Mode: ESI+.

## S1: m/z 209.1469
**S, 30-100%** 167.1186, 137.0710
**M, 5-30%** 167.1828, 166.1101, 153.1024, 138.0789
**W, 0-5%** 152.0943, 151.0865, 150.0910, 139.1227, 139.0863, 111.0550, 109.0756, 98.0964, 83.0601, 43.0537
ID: No formula scored well. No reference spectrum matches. Elutes at 7.3 min.

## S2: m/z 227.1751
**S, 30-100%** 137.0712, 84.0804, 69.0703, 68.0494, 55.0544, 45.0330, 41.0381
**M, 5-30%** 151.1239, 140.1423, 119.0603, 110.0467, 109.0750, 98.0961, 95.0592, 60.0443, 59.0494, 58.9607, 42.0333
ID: Ion formula probably C12H23N2O2+. Estimated probability 0.69. Elutes at 6.8 min.
Assigned peaks: 140.1423: C9H18N+; 119.0603: C7H7N2+; 110.0467: C5H6N2O+•; 109.0750: C6H9N2+; 98.0961: C6H12N+; 95.0592: C5H7N2+; 84.0804: C5H10N+; 69.0703: C5H9+; 68.0494: C4H6N+; 60.0443: C2H6NO+; 59.0494: C3H7O+; 55.0544: C4H7+; 45.0330: C2H5O+; 42.0333: C2H4N+; 41.0381: C3H5+

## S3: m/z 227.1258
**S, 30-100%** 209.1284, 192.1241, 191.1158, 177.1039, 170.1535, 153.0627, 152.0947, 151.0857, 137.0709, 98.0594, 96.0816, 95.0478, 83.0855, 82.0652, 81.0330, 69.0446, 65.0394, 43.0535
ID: Losses from the precursor: C2H5NO2 to 152.0947. By mass alone: 83.0855 C6H11+, 82.0652 C5H8N+, 69.0446 C3H5N2+, 43.0535 C3H7+. No formula scored well. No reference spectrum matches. Elutes at 7.5 min.

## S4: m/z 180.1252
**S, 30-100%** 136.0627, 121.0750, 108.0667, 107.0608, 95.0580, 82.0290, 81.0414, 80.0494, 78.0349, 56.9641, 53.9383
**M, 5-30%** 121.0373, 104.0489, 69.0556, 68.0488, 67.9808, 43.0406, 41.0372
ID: By mass alone: 121.0750 C7H9N2+. No formula scored well. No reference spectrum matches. Elutes at 6.9 min.

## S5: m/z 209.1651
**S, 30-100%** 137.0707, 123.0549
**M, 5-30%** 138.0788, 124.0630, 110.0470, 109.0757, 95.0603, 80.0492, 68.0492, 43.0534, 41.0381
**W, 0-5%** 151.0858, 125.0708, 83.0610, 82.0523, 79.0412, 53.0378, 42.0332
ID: Likely formula C12H20N2O ([M+H]+, ion C12H21N2O+). Likely class: Diazines. Estimated probability 0.78. Elutes at 7.4 min.
Candidates for C12H20N2O [M+H]+, with the chance of each: Deoxyaspergillic acid, CCC(C)c1cnc(CC(C)C)c(=O)[nH]1 0.08; 5-sec-Butyl-2-isopropyl-3-methoxypyrazine, CCC(C)c1cnc(C(C)C)c(OC)n1 0.03; 5-Isobutyl-2-isopropyl-3-methoxypyrazine, COc1nc(CC(C)C)cnc1C(C)C 0.03; none of these 0.86
Assigned peaks: 151.0858: C8H11N2O+; 138.0788: C7H10N2O+•; 137.0707: C7H9N2O+; 124.0630: C6H8N2O+•; 123.0549: C6H7N2O+; 109.0757: C6H9N2+; 95.0603: C5H7N2+; 80.0492: C5H6N+; 68.0492: C4H6N+; 43.0534: C3H7+; 41.0381: C3H5+

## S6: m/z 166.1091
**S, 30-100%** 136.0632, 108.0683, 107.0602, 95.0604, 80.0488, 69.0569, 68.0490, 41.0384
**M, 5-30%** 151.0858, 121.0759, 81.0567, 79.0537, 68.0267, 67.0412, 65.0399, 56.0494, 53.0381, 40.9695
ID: Ranked ion formulas (unconfirmed): C7H12N5+ (score 0.66, explains 75%). If right, neutral C7H11N5, [M+H]+. Assuming C7H12N5+: fragment formulas: 107.0602 C6H7N2+, 95.0604 C5H7N2+, 80.0488 C5H6N+, 68.0490 C4H6N+, 56.0494 C3H6N+, 53.0381 C4H5+, 41.0384 C3H5+. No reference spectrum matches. Elutes at 6.8 min.

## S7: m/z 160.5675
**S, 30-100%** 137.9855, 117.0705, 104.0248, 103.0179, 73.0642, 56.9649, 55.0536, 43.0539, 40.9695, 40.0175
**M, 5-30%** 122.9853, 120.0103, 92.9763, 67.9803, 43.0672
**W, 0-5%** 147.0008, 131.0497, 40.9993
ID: No formula scored well. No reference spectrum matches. Elutes at 7.0 min.

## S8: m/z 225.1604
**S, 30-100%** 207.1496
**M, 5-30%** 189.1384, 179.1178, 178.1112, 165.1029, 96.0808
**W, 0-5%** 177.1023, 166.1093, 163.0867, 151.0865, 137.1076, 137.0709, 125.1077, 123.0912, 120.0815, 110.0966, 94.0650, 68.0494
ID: Likely formula C12H20N2O2 ([M+H]+, ion C12H21N2O2+). This scan alone may not settle the call. Estimated probability 0.71. Elutes at 6.9 min.
Assigned peaks: 207.1496: C12H19N2O+; 189.1384: C12H17N2+; 179.1178: C10H15N2O+; 137.1076: C8H13N2+; 96.0808: C6H10N+

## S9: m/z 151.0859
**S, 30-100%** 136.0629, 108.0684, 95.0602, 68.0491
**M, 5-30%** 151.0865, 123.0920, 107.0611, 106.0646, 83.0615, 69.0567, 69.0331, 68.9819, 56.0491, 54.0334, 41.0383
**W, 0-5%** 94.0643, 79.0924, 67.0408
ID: Likely formula C8H10N2O ([M+H]+, ion C8H11N2O+). Estimated probability 0.90. Elutes at 7.7 min.
Assigned peaks: 151.0865: precursor; 136.0629: C7H8N2O+•; 123.0920: C7H11N2+; 108.0684: C6H8N2+•; 106.0646: C7H8N+; 95.0602: C5H7N2+; 94.0643: C6H8N+; 69.0331: C4H5O+; 68.0491: C4H6N+; 56.0491: C3H6N+; 54.0334: C3H4N+; 41.0383: C3H5+

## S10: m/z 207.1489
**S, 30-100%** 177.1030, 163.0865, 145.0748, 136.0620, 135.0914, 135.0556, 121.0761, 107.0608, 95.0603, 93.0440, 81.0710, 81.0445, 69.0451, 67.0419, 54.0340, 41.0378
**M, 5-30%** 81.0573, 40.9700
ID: Ion formula probably C12H19N2O+. Estimated probability 0.61. Elutes at 6.9 min.
Candidates for C12H18N2O [M+H]+, with the chance of each: Monarubin A, C=C(CC)c1cnc(CC(C)C)c(=O)[nH]1 0.33; N-[4-(diethylamino)phenyl]acetamide, CCN(CC)c1ccc(NC(C)=O)cc1 0.11; none of these 0.56
Assigned peaks: 163.0865: C9H11N2O+; 145.0748: C9H9N2+; 136.0620: C7H8N2O+•; 135.0914: C8H11N2+; 135.0556: C7H7N2O+; 121.0761: C7H9N2+; 107.0608: C6H7N2+; 95.0603: C5H7N2+; 93.0440: C5H5N2+; 81.0445: C4H5N2+; 69.0451: C3H5N2+; 54.0340: C3H4N+; 41.0378: C3H5+

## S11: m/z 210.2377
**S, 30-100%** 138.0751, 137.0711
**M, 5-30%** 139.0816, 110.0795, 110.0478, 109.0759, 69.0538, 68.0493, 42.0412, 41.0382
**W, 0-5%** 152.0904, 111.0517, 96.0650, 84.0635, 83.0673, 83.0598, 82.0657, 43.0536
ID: No formula scored well. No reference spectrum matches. Elutes at 7.3 min.

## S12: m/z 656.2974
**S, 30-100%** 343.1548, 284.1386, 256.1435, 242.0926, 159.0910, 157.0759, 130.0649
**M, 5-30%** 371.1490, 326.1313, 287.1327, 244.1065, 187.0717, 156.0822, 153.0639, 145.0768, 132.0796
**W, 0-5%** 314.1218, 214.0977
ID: By mass alone: 159.0910 C10H11N2+, 157.0759 C10H9N2+, 132.0796 C9H10N+, 130.0649 C9H8N+. No formula scored well. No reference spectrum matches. Elutes at 8.5 min.

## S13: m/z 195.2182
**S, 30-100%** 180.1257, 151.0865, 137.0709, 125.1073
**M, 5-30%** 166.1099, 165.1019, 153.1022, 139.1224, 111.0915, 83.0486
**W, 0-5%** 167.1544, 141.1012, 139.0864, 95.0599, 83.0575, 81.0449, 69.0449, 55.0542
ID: No formula scored well. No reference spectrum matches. Elutes at 6.9 min.

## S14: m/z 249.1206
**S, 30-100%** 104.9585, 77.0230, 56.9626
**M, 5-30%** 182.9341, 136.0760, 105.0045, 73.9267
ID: By mass alone: 136.0760 C8H10NO+, 77.0230 C2H5O3+. No formula scored well. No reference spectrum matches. Elutes at 7.8 min.

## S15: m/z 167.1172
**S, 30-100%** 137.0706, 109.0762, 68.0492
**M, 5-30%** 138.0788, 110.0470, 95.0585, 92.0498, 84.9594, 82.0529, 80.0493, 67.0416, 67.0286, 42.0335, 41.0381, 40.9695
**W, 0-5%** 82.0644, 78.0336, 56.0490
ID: Ion formula probably C9H15N2O+. Possibly formed in the source. Estimated probability 0.89. Elutes at 7.4 min.
Assigned peaks: 137.0706: C7H9N2O+; 110.0470: C5H6N2O+•; 109.0762: C6H9N2+; 92.0498: C6H6N+; 82.0644: C5H8N+; 80.0493: C5H6N+; 78.0336: C5H4N+; 68.0492: C4H6N+; 67.0286: C3H3N2+; 56.0490: C3H6N+; 42.0335: C2H4N+; 41.0381: C3H5+

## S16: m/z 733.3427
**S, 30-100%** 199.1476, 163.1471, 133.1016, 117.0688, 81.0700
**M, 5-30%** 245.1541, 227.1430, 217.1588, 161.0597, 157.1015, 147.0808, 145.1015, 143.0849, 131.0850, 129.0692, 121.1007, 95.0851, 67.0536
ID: Ion formula C38H53O14+; adduct and structure open. This scan alone may not settle the call. Estimated probability 0.96. Elutes at 8.0 min.
Assigned peaks: 245.1541: C16H21O2+; 227.1430: C16H19O+; 217.1588: C15H21O+; 199.1476: C15H19+; 163.1471: C12H19+; 161.0597: C10H9O2+; 157.1015: C12H13+; 147.0808: C10H11O+; 145.1015: C11H13+; 143.0849: C11H11+; 133.1016: C10H13+; 131.0850: C10H11+; 129.0692: C10H9+; 121.1007: C9H13+; 117.0688: C9H9+; 95.0851: C7H11+; 81.0700: C6H9+; 67.0536: C5H7+

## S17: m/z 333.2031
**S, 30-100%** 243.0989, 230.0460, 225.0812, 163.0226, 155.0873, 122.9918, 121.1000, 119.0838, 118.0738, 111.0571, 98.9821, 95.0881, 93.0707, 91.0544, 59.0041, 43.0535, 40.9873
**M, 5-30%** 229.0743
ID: By mass alone: 121.1000 C9H13+, 91.0544 C7H7+, 43.0535 C3H7+. No formula scored well. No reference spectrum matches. Elutes at 7.1 min.

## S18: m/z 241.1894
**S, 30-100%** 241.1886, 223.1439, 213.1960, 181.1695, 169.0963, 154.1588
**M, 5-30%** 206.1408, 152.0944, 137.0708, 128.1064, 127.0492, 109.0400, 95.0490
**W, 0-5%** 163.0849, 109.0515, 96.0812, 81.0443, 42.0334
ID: By mass alone: 154.1588 C10H20N+, 127.0492 C5H7N2O2+, 95.0490 C6H7O+. Ranked ion formulas (unconfirmed): C13H25N2O2+ (score 0.19, explains 83%). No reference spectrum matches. Elutes at 7.7 min.

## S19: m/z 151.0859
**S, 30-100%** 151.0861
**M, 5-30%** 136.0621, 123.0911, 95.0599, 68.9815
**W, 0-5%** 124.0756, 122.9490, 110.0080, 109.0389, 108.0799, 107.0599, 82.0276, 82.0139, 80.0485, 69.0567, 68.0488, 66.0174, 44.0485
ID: Likely formula C8H10N2O ([M+H]+, ion C8H11N2O+). Estimated probability 0.88. Elutes at 6.9 min.
Assigned peaks: 151.0861: precursor; 136.0621: C7H8N2O+•; 124.0756: C7H10NO+; 123.0911: C7H11N2+; 109.0389: C5H5N2O+; 108.0799: C7H10N+; 107.0599: C6H7N2+; 95.0599: C5H7N2+; 82.0276: C4H4NO+; 68.0488: C4H6N+; 44.0485: C2H6N+

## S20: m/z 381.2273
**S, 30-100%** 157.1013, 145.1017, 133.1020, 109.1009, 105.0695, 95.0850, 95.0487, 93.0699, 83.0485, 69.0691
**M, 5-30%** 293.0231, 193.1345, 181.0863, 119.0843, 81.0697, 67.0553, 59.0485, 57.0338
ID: Ion formula probably C21H33O6+. Estimated probability 0.59. Elutes at 8.3 min.
Assigned peaks: 181.0863: C10H13O3+; 157.1013: C12H13+; 145.1017: C11H13+; 119.0843: C9H11+; 109.1009: C8H13+; 105.0695: C8H9+; 95.0850: C7H11+; 95.0487: C6H7O+; 93.0699: C7H9+; 83.0485: C5H7O+; 81.0697: C6H9+; 69.0691: C5H9+; 59.0485: C3H7O+; 57.0338: C3H5O+

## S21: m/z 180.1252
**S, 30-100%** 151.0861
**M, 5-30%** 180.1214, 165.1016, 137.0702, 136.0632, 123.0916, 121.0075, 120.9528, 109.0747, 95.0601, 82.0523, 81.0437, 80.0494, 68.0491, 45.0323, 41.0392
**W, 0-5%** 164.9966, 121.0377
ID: By mass alone: 123.0916 C7H11N2+, 95.0601 C5H7N2+, 81.0437 C4H5N2+. No formula scored well. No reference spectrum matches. Elutes at 7.7 min.

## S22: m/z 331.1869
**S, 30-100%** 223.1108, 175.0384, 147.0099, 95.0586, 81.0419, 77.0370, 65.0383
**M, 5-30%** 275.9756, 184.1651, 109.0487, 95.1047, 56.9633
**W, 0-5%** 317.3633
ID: By mass alone: 109.0487 C3H9O4+, 65.0383 C5H5+. No formula scored well. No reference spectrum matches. Elutes at 7.8 min.

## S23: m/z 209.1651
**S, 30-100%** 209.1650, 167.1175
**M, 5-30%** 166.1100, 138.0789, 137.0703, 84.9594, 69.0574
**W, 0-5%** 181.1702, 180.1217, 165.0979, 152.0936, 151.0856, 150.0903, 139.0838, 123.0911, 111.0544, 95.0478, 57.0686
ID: [M+H]+ of C12H20N2O; a weak lead is Deoxyaspergillic acid, CCC(C)c1cnc(CC(C)C)c(=O)[nH]1 or something close to it. Estimated probability 0.50. Elutes at 8.4 min.
Candidates for C12H20N2O [M+H]+, with the chance of each: Deoxyaspergillic acid, CCC(C)c1cnc(CC(C)C)c(=O)[nH]1 0.23; 5-sec-Butyl-2-isopropyl-3-methoxypyrazine, CCC(C)c1cnc(C(C)C)c(OC)n1 0.11; 5-Isobutyl-2-isopropyl-3-methoxypyrazine, COc1nc(CC(C)C)cnc1C(C)C 0.10; 3,6-Di-sec-butyl-2(1H)-pyrazinone, CCC(C)c1cnc(C(C)CC)c(=O)[nH]1 0.05; none of these 0.51
Assigned peaks: 209.1650: precursor; 167.1175: C9H15N2O+; 166.1100: C9H14N2O+•; 138.0789: C7H10N2O+•; 137.0703: C7H9N2O+

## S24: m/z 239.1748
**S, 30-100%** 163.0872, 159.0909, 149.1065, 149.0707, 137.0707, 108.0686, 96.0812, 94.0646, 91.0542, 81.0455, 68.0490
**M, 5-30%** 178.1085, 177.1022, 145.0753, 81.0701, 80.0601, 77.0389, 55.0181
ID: Ion formula probably C13H23N2O2+. This scan alone may not settle the call. Estimated probability 0.79. Elutes at 6.7 min.
Candidates for C13H22N2O2 [M+H]+, with the chance of each: Ochramide B, COC(c1ncc(CC(C)C)[nH]c1=O)C(C)C 0.10; none of these 0.90
Assigned peaks: 177.1022: C10H13N2O+; 159.0909: C10H11N2+; 149.1065: C9H13N2+; 137.0707: C7H9N2O+; 108.0686: C6H8N2+•; 96.0812: C6H10N+; 94.0646: C6H8N+; 91.0542: C7H7+; 81.0701: C6H9+; 81.0455: C4H5N2+; 77.0389: C6H5+; 68.0490: C4H6N+; 55.0181: C3H3O+

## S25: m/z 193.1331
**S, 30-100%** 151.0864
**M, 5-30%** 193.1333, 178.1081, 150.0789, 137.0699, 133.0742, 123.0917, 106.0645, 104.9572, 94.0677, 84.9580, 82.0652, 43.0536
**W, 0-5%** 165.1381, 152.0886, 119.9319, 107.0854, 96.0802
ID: Likely formula C11H16N2O ([M+H]+, ion C11H17N2O+). Estimated probability 0.90. Elutes at 6.8 min.
Candidates for C11H16N2O [M+H]+, with the chance of each: Le-pyrrolopyrazine B, CC(C)Cc1ncc2n(c1=O)CCC2 0.50; none of these 0.50
Assigned peaks: 193.1333: precursor; 151.0864: C8H11N2O+; 150.0789: C8H10N2O+•; 137.0699: C7H9N2O+; 123.0917: C7H11N2+; 106.0645: C7H8N+; 82.0652: C5H8N+; 43.0536: C3H7+

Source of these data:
Source: Aspergillus section Flavi
Acquired on: Agilent Quadrupole Time-of-Flight LC/MS
Extract: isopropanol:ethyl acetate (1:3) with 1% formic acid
Medium: Czapek yeast agar (CYA)
Material: agar culture plugs
Time: 7 days
Title: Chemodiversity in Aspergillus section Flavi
